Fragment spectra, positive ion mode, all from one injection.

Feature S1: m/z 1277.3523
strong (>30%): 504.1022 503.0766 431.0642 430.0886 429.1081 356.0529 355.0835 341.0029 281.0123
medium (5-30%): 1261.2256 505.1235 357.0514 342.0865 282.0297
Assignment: Likely siloxane background ion. A better scan would help confirm this. (p = 0.93). RT = 1563 s

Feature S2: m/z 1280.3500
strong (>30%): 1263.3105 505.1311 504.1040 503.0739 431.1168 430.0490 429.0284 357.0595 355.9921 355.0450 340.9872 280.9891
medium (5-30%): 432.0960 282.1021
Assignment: Likely siloxane background ion. A better scan would help confirm this. (p = 0.93). RT = 1566 s

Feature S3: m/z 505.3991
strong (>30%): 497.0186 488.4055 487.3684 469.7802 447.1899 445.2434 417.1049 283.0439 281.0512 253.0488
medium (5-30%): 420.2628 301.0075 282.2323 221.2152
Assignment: Likely siloxane background ion. A better scan would help confirm this. (p = 0.93). RT = 1570 s

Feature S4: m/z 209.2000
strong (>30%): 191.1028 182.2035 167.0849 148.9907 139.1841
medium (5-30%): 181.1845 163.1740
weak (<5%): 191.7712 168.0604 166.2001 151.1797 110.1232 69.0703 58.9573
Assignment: Composition C13H25N2+; not identified further. A better scan would help confirm this. Some main peaks are unassigned, so the spectrum may be mixed. RT = 1571 s

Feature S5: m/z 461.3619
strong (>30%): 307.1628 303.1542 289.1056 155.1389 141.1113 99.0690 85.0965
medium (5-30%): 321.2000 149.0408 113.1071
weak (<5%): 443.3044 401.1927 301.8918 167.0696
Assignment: Composition C29H49O4+; not identified further. A better scan would help confirm this. Some main peaks are unassigned, so the spectrum may be mixed. RT = 1579 s

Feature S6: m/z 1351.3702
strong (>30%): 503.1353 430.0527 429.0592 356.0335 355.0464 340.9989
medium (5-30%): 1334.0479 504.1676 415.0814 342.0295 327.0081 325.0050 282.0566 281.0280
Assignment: Likely siloxane background ion. A better scan would help confirm this. (p = 0.93). RT = 1581 s

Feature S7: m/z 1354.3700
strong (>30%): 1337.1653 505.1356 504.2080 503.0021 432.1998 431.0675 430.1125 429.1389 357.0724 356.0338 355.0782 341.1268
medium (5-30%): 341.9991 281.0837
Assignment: Likely siloxane background ion. A better scan would help confirm this. (p = 0.93). RT = 1583 s

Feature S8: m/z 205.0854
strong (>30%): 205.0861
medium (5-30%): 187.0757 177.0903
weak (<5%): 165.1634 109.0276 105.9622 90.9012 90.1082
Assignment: Ion formula probably C12H13O3+. RT = 1587 s

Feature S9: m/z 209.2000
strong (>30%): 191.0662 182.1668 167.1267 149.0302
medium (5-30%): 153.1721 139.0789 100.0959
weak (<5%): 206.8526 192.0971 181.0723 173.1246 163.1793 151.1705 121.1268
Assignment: Ion formula probably C13H25N2+. A better scan would help confirm this. Some main peaks are unassigned, so the spectrum may be mixed. RT = 1591 s

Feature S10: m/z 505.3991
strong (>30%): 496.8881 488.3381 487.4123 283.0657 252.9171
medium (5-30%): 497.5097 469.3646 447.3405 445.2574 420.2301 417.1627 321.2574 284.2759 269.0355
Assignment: Ion formula probably C30H53N2O4+. A better scan would help confirm this. Some main peaks are unassigned, so the spectrum may be mixed. RT = 1594 s

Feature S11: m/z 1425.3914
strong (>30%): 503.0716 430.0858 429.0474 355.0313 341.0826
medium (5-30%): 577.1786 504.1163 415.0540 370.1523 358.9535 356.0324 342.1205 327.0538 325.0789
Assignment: Likely siloxane background ion. A better scan would help confirm this. (p = 0.93). RT = 1598 s

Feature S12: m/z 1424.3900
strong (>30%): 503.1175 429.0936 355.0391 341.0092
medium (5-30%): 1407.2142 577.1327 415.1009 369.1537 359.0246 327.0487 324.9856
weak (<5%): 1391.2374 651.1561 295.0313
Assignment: Likely siloxane background ion. A better scan would help confirm this. (p = 0.93). RT = 1599 s

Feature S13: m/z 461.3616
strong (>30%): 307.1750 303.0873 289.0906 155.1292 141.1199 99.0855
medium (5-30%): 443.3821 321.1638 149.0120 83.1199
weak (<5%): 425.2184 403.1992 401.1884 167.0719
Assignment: Ion formula probably C29H49O4+. A better scan would help confirm this. Some main peaks are unassigned, so the spectrum may be mixed. RT = 1606 s

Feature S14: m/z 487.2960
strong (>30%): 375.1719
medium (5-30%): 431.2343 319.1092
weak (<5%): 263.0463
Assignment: Tentatively CC(C)(C)c1cc2c(c(C(C)(C)C)c1)OP(=O)(O)Oc1c(cc(C(C)(C)C)cc1C(C)(C)C)C2 (C29H43O4P, [M+H]+). (p = 0.54). RT = 1627 s.
Peak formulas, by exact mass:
431.2343: C25H36O4P+ (C4H8 lost)
375.1719: C21H28O4P+ (C8H16 lost)
319.1092: C17H20O4P+ (C12H24 lost)
Ranked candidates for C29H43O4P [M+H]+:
CC(C)(C)c1cc2c(c(C(C)(C)C)c1)OP(=O)(O)Oc1c(cc(C(C)(C)C)cc1C(C)(C)C)C2 54%
CC(C)(C)c1ccc2c(C(C)(C)C)c1Cc1c(C(C)(C)C)ccc(c1C(C)(C)C)OP(=O)(O)O2 4%
COP1(=O)Oc2c(cc(C(C)(C)C)cc2C(C)(C)C)-c2cc(C(C)(C)C)cc(C(C)(C)C)c2O1 4%
CC(C)(C)c1cc2c(c(C(C)(C)C)c1)Cc1c(cc(C(C)(C)C)cc1C(C)(C)C)OP(=O)(O)O2 4%
none of these 34%

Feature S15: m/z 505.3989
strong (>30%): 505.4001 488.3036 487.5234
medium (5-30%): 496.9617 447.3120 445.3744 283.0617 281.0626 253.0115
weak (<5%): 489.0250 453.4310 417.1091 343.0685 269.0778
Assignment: Ion formula probably C30H53N2O4+. A better scan would help confirm this. Some main peaks are unassigned, so the spectrum may be mixed. RT = 1629 s

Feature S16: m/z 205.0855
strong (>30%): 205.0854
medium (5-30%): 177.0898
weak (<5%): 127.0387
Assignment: Ion formula probably C12H13O3+. A better scan would help confirm this. (p = 0.86). RT = 1630 s.
Peak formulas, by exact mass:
205.0854: precursor
177.0898: C11H13O2+ (CO lost)
127.0387: C6H7O3+ (C6H6 lost)

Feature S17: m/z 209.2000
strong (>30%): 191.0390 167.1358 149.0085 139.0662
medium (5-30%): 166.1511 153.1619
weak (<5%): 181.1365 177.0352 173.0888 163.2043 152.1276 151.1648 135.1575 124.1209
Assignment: Composition C13H25N2+; not identified further. A better scan would help confirm this. Some main peaks are unassigned, so the spectrum may be mixed. RT = 1643 s

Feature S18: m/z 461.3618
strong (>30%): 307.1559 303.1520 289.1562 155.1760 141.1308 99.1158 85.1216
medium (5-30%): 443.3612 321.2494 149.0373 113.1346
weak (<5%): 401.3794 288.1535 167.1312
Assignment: Composition C29H49O4+; not identified further. A better scan would help confirm this. Some main peaks are unassigned, so the spectrum may be mixed. RT = 1644 s

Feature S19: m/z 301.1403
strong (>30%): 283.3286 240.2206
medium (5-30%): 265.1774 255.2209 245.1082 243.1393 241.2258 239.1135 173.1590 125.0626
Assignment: Ion formula probably C16H22NaO4+. A better scan would help confirm this. RT = 1646 s

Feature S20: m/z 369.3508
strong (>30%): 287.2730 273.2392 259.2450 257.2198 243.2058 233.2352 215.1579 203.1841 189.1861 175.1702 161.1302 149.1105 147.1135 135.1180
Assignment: Ion formula probably C27H45+. A better scan would help confirm this. Some main peaks are unassigned, so the spectrum may be mixed. RT = 1663 s

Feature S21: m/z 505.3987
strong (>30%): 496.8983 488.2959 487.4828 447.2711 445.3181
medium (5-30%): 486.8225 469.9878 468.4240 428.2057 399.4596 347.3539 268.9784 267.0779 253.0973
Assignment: Ion formula probably C30H53N2O4+. A better scan would help confirm this. RT = 1670 s

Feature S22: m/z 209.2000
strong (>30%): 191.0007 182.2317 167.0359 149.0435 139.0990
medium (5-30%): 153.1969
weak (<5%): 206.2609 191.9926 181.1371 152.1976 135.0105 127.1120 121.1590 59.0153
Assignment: Ion formula probably C13H25N2+. A better scan would help confirm this. Some main peaks are unassigned, so the spectrum may be mixed. RT = 1673 s

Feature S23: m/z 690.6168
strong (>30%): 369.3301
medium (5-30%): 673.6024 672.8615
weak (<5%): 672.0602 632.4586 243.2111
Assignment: Ion formula probably C47H80NO2+. A better scan would help confirm this. Some main peaks are unassigned, so the spectrum may be mixed. RT = 1680 s

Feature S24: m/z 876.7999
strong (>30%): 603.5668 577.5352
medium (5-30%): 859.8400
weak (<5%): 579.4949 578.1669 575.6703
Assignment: Ion formula probably C55H106NO6+. A better scan would help confirm this. RT = 1682 s

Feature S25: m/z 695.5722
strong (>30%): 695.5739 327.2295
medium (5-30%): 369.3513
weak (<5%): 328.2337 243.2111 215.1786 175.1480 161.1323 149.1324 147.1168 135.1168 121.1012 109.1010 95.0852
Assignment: Likely the lipid CE 20:4 (C47H76O2, [M+Na]+). (p = 0.80). RT = 1682 s.
Peak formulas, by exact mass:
695.5739: precursor
161.1323: C12H17+

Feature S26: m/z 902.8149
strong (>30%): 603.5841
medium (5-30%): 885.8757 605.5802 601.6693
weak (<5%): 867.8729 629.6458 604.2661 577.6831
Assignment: Ion formula probably C57H108NO6+. RT = 1685 s

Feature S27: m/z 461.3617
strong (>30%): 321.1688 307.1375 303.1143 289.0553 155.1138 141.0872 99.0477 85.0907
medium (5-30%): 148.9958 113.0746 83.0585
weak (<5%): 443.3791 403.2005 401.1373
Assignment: Ion formula probably C29H49O4+. This ion alone may not settle the call. Some main peaks are unassigned, so the spectrum may be mixed. RT = 1692 s

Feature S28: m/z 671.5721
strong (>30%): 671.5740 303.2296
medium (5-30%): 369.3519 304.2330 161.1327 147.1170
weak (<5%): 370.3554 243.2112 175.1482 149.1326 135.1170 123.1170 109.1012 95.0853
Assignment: A weak lead: CE 18:2, C45H76O2, [M+Na]+. (p = 0.57). RT = 1697 s.
Peak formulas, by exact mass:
671.5740: precursor
161.1327: C12H17+
147.1170: C11H15+

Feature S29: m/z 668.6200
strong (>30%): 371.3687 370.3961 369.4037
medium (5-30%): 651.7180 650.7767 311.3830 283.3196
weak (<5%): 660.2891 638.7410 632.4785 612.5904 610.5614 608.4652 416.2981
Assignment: Ion formula probably C41H82NO5+. A better scan would help confirm this. Some main peaks are unassigned, so the spectrum may be mixed. RT = 1701 s

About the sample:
Organism or sample type: Homo sapiens
Instrument: LTQ Velos ETD
Sample metadata: method: lipidomics LC-MS/MS positive mode; material: cerebrospinal fluid; clinical group: reference population (no known metabolic disease)
Study: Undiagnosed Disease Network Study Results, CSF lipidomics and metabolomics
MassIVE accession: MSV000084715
